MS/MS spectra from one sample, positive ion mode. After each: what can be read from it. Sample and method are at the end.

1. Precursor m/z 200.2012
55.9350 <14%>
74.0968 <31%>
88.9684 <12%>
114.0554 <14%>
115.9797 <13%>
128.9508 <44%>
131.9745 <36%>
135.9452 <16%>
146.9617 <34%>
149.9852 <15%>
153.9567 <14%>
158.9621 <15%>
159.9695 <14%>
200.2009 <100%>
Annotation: Ion formula probably C12H26NO+. This scan alone may not settle the call. Much of the strong signal is not assigned to this ion. Eluted at 4.7 min.

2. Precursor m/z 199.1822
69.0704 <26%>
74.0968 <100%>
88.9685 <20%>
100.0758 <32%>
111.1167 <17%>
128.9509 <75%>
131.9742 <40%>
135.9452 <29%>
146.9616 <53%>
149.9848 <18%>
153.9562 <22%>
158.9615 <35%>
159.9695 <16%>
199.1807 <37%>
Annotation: Ion C11H23N2O+, likely [M+H]+ of C11H22N2O; structure open. Much of the strong signal is not assigned to this ion. Eluted at 4.6 min.

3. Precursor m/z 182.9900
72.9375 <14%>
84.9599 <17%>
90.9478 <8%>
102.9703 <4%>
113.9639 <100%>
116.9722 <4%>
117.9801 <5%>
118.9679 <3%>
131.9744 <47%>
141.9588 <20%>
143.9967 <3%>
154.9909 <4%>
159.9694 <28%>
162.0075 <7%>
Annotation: Likely inorganic or metal-containing ion. Estimated probability 0.80. Eluted at 4.8 min.

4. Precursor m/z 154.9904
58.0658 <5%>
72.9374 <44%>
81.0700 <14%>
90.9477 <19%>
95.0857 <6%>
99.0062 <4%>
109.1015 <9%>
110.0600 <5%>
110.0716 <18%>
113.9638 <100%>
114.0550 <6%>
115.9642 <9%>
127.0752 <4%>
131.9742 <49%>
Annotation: Likely iron adduct ion: FeC4H7N2O+. Estimated probability 0.96. Eluted at 5.3 min.

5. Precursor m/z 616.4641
57.0340 <9%> C3H5O+
59.0497 <100%> C3H7O+
60.0529 <2%>
64.9780 <3%>
99.0802 <2%>
115.0757 <4%> C6H11O2+
117.0912 <40%> C6H13O2+
175.1334 <16%> C9H19O3+
233.1754 <9%> C12H25O4+
304.3051 <3%>
447.3462 <3%>
469.4608 <2%>
Annotation: Likely PPG (10), CC(O)COC(C)COC(C)COC(C)COC(C)COC(C)COC(C)COC(C)COC(C)COC(C)CO (C30H62O11, [M+NH4]+). Class: Organooxygen compounds. Estimated probability 0.81. Eluted at 4.7 min.
Chance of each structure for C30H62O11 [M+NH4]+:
  PPG (10), CC(O)COC(C)COC(C)COC(C)COC(C)COC(C)COC(C)COC(C)COC(C)COC(C)CO, p=0.81
  CC(O)COC(C)COC(C)COC(C)COC(C)COCC(C)OCC(C)OCC(C)OCC(C)OCC(C)O, p=0.06
  something else, p=0.13

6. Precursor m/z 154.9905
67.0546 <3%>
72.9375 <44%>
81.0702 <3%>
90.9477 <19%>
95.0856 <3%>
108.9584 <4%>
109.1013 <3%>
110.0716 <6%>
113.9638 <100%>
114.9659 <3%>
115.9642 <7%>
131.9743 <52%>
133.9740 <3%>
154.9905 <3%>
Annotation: Likely inorganic or metal-containing ion. Estimated probability 0.80. Eluted at 5.0 min.

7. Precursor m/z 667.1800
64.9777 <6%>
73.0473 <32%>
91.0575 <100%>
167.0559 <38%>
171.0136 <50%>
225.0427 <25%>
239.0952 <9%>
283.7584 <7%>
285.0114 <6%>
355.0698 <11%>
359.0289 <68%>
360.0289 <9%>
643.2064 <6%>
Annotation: Likely siloxane background ion. Estimated probability 0.95. Eluted at 4.9 min.

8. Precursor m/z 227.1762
55.0548 <6%> C4H7+
83.0857 <7%> C6H11+
90.9767 <13%>
95.0854 <3%>
100.1121 <100%> C6H14N+
101.1155 <9%>
105.0334 <5%> C7H5O+
151.0390 <8%>
163.0021 <4%>
163.9405 <3%>
163.9650 <3%>
209.1652 <24%> C12H21N2O+ (loss of H2O)
210.1675 <4%>
227.1758 <39%> C12H23N2O2+ (precursor)
Annotation: Ion C12H23N2O2+, likely [M+H]+ of C12H22N2O2; structure open. Estimated probability 0.82. Eluted at 4.9 min.
Chance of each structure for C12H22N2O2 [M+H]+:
  1,8-diazacyclotetradecane-2,7-dione, O=C1CCCCC(=O)NCCCCCCN1, p=0.55
  something else, p=0.45

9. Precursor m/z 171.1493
55.0548 <7%> C4H7+
69.0702 <4%> C5H9+
72.0447 <48%> C3H6NO+ (loss of C6H13N)
83.0857 <14%> C6H11+ (loss of C3H8N2O)
88.9529 <2%>
89.0711 <76%> C3H9N2O+ (loss of C6H10)
90.0746 <4%>
107.0857 <2%>
109.1012 <2%>
148.9771 <4%>
149.9401 <6%>
150.0143 <5%>
171.1494 <100%> C9H19N2O+ (precursor)
Annotation: Ion C9H19N2O+, likely [M+H]+ of C9H18N2O; structure open. Estimated probability 0.88. Eluted at 5.3 min.
Chance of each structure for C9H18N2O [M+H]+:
  3-Cyclohexyl-1,1-dimethylurea, CN(C)C(=O)NC1CCCCC1, p=0.27
  something else, p=0.73

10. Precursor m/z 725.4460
86.0965 <10%> C5H12N+
154.0839 <7%>
220.0951 <25%>
234.1104 <28%>
274.1410 <16%>
288.1567 <57%>
289.1603 <9%>
383.2318 <5%>
501.2923 <11%>
598.3473 <47%>
599.3517 <18%>
612.3629 <12%>
613.3678 <5%>
725.4469 <100%> C38H62N4NaO8+ (precursor)
Annotation: Tentatively C#CCCCC1OC(=O)C(C(C)CC)N(C)C(=O)C2CCCN2C(=O)C(C(C)C)OC(=O)C(C(C)CC)N(C)C(=O)C(C(C)C)NC(=O)C1C or a related isomer (C38H62N4O8, [M+Na]+). Estimated probability 0.51. Eluted at 5.3 min.

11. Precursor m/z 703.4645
70.0655 <26%> C4H8N+
86.0966 <100%> C5H12N+
87.0998 <6%>
170.1180 <5%> C9H16NO2+
180.1021 <11%> C10H14NO2+
194.1178 <8%> C11H16NO2+
198.1127 <7%> C10H16NO3+
212.1287 <5%> C11H18NO3+
214.1440 <10%> C11H20NO3+
228.1600 <7%> C12H22NO3+
283.2016 <9%> C15H27N2O3+
297.2167 <6%> C16H29N2O3+
325.2125 <11%> C17H29N2O4+
456.3075 <5%>
Annotation: Tentatively C#CCCCC1OC(=O)C(C(C)CC)N(C)C(=O)C2CCCN2C(=O)C(C(C)C)OC(=O)C(C(C)CC)N(C)C(=O)C(C(C)C)NC(=O)C1C or a related isomer (C38H62N4O8, [M+H]+). Estimated probability 0.51. Eluted at 5.5 min.

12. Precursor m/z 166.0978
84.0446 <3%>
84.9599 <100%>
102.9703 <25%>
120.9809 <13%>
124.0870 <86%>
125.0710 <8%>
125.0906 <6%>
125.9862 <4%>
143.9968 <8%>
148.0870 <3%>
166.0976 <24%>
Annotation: Ion formula probably C8H12N3O+. This scan alone may not settle the call. Much of the strong signal is not assigned to this ion. Eluted at 5.0 min.

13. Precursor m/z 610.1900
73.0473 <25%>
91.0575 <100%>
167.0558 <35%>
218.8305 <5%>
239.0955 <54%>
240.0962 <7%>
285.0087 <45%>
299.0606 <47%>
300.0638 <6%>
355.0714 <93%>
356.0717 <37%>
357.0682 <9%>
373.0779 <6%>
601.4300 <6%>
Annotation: Likely siloxane background ion. Estimated probability 0.95. Eluted at 4.8 min.

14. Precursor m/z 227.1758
55.0548 <3%>
83.0858 <5%> C6H11+
90.9768 <14%>
100.1122 <100%> C6H14N+
101.1155 <8%>
209.1651 <26%> C12H21N2O+ (loss of H2O)
210.1687 <4%>
227.1759 <40%> C12H23N2O2+ (precursor)
Annotation: Ion C12H23N2O2+, likely [M+H]+ of C12H22N2O2; structure open. Estimated probability 0.85. Eluted at 5.6 min.
Chance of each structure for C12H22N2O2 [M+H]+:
  1,8-diazacyclotetradecane-2,7-dione, O=C1CCCCC(=O)NCCCCCCN1, p=0.57
  something else, p=0.43

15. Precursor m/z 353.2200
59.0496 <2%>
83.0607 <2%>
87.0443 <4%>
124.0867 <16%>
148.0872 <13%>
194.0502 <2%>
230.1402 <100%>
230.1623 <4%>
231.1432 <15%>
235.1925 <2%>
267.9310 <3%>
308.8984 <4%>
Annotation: Likely magnesium adduct ion: MgC13H35N3O4S+. This scan alone may not settle the call. Estimated probability 0.66. Eluted at 4.7 min.

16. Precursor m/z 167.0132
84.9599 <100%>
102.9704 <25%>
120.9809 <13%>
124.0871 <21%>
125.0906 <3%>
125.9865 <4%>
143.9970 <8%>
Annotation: Likely inorganic or metal-containing ion. Estimated probability 0.80. Eluted at 4.9 min.

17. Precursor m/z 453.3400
57.0341 <12%> C3H5O+
57.0704 <16%> C4H9+
71.0859 <16%> C5H11+
83.0859 <9%> C6H11+
85.1014 <10%> C6H13+
89.0598 <27%>
100.1121 <29%> C6H14N+
133.0861 <21%>
209.1650 <28%> C12H21N2O+
210.1490 <28%> C12H20NO2+
226.1918 <5%> C12H24N3O+
413.2673 <6%>
435.3322 <26%> C24H43N4O3+ (loss of H2O)
453.3439 <100%> C24H45N4O4+ (precursor)
Annotation: Ion formula probably C24H45N4O4+. This scan alone may not settle the call. Estimated probability 0.66. Eluted at 5.2 min.

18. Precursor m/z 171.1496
55.0548 <7%> C4H7+
72.0448 <41%> C3H6NO+ (loss of C6H13N)
83.0857 <14%> C6H11+ (loss of C3H8N2O)
88.9528 <21%>
89.0711 <75%> C3H9N2O+ (loss of C6H10)
106.9631 <6%>
122.0194 <16%>
130.9667 <7%>
131.9299 <5%>
132.0039 <7%>
148.9774 <18%>
149.9405 <15%>
150.0143 <37%>
171.1494 <100%> C9H19N2O+ (precursor)
Annotation: Tentatively 3-Cyclohexyl-1,1-dimethylurea, CN(C)C(=O)NC1CCCCC1 (C9H18N2O, [M+H]+). Estimated probability 0.61. Eluted at 4.7 min.
Chance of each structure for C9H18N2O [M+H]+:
  3-Cyclohexyl-1,1-dimethylurea, CN(C)C(=O)NC1CCCCC1, p=0.61
  something else, p=0.39

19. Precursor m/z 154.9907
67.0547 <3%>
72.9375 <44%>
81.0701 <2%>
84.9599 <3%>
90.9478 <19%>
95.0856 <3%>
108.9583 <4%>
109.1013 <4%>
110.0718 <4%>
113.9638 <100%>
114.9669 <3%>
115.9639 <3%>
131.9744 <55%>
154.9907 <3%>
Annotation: Likely inorganic or metal-containing ion. Estimated probability 0.80. Eluted at 4.7 min.

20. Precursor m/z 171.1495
55.0548 <7%> C4H7+
69.0703 <4%> C5H9+
72.0448 <50%> C3H6NO+ (loss of C6H13N)
83.0857 <14%> C6H11+ (loss of C3H8N2O)
88.9528 <13%>
89.0711 <78%> C3H9N2O+ (loss of C6H10)
90.9033 <4%>
122.0194 <8%>
130.9664 <5%>
131.9301 <5%>
148.9772 <14%>
149.9408 <20%>
150.0144 <18%>
171.1494 <100%> C9H19N2O+ (precursor)
Annotation: Tentatively 3-Cyclohexyl-1,1-dimethylurea, CN(C)C(=O)NC1CCCCC1 (C9H18N2O, [M+H]+). Estimated probability 0.61. Eluted at 4.9 min.
Chance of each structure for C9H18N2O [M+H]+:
  3-Cyclohexyl-1,1-dimethylurea, CN(C)C(=O)NC1CCCCC1, p=0.61
  something else, p=0.39

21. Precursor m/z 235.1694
57.0704 <19%> C4H9+ (*C(C)(C)C)
58.0738 <1%>
123.0440 <1%> C7H7O2+
172.9775 <1%>
179.1068 <24%> C11H15O2+ (*c1cc(C=O)cc(C(C)(C)C)c1O)
180.1101 <4%>
195.0879 <1%>
235.1695 <100%> C15H23O2+ (precursor)
Annotation: Likely 3,5-Ditert-butyl-4-hydroxybenzaldehyde, CC(C)(C)c1cc(C=O)cc(C(C)(C)C)c1O (C15H22O2, [M+H]+). Estimated probability 0.70. Eluted at 5.1 min.
Chance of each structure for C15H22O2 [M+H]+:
  3,5-Ditert-butyl-4-hydroxybenzaldehyde, CC(C)(C)c1cc(C=O)cc(C(C)(C)C)c1O, p=0.70
  3,5-Di-tert-butylsalicylaldehyde, CC(C)(C)c1cc(C=O)c(O)c(C(C)(C)C)c1, p=0.06
  something else, p=0.24

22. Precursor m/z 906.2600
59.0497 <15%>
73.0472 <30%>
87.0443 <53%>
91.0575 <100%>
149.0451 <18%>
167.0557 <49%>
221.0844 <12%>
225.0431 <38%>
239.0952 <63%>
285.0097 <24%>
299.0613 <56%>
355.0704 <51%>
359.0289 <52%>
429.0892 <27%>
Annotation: Likely siloxane background ion. Estimated probability 0.95. Eluted at 5.6 min.

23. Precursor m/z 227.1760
55.0547 <4%>
57.0704 <3%>
69.0703 <2%>
83.0857 <6%> C6H11+
90.9768 <35%>
95.0856 <2%>
100.1122 <100%> C6H14N+
101.1155 <9%>
158.9641 <2%>
163.9652 <5%>
209.1651 <25%> C12H21N2O+ (loss of H2O)
210.1685 <4%>
227.1759 <42%> C12H23N2O2+ (precursor)
Annotation: Ion C12H23N2O2+, likely [M+H]+ of C12H22N2O2; structure open. Estimated probability 0.83. Eluted at 5.4 min.
Chance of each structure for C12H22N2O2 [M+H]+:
  1,8-diazacyclotetradecane-2,7-dione, O=C1CCCCC(=O)NCCCCCCN1, p=0.56
  something else, p=0.44

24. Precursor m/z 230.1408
57.0706 <4%> C4H9+
58.0657 <4%> C3H8N+
124.0871 <5%> C6H10N3+
148.0868 <16%> C8H10N3+ (loss of C4H6N2)
174.1274 <4%>
189.1147 <4%> C10H13N4+ (loss of C2H3N)
230.1400 <100%> C12H16N5+ (precursor)
Annotation: Ion formula probably C12H16N5+. Estimated probability 0.67. Eluted at 4.7 min.
Chance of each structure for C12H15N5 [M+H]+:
  Cc1cc(C)nc(Nc2nc(C)cc(C)n2)n1, p=0.37
  Cc1cc(Nc2cc(C)nc(C)n2)nc(C)n1, p=0.13
  something else, p=0.50

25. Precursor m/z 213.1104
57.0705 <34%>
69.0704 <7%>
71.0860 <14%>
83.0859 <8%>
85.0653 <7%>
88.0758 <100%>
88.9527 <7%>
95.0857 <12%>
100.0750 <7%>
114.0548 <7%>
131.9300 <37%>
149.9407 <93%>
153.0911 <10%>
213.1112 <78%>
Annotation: By mass alone: 95.0857 C7H11+, 88.0758 C4H10NO+, 83.0859 C6H11+, 71.0860 C5H11+, 69.0704 C5H9+, 57.0705 C4H9+. Eluted at 4.9 min.

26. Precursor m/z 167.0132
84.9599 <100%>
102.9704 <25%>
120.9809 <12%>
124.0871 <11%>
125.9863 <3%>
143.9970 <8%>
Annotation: Likely inorganic or metal-containing ion. Estimated probability 0.80. Eluted at 4.6 min.

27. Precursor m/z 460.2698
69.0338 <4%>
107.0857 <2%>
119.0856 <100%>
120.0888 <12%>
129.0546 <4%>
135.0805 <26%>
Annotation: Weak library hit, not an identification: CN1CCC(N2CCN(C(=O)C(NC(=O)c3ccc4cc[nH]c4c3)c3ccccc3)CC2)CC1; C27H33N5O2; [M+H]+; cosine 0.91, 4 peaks. Eluted at 4.9 min.

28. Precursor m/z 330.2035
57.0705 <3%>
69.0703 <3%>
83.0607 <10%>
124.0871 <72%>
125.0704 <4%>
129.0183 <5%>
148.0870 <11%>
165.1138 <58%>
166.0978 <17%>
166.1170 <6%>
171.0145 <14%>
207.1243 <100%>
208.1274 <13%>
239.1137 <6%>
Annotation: Formula candidates: C15H28N3O5+ 0.17. By mass alone: 83.0607 C4H7N2+. Eluted at 5.4 min.

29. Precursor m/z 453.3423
71.0859 <8%> C5H11+
89.0599 <17%>
100.1122 <44%> C6H14N+
101.0713 <10%> C4H9N2O+
103.0390 <11%> C4H7O3+
133.0858 <7%>
182.1540 <8%> C11H20NO+
209.1649 <29%> C12H21N2O+
210.1491 <27%> C12H20NO2+
226.1921 <10%> C12H24N3O+
336.2302 <8%> C18H30N3O3+
435.3331 <25%> C24H43N4O3+ (loss of H2O)
436.3348 <9%>
453.3441 <100%> C24H45N4O4+ (precursor)
Annotation: Ion formula probably C24H45N4O4+. Estimated probability 0.78. Eluted at 5.4 min.

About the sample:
Mass spectrometer: Q Exactive
Preparation in this study: Thermo Vanquish UHPLC coupled to Q Exactive, data-dependent acquisition, positive ionisation mode.
Method: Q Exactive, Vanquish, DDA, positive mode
Project: cyclic peptide 94NPD2 - positive mode
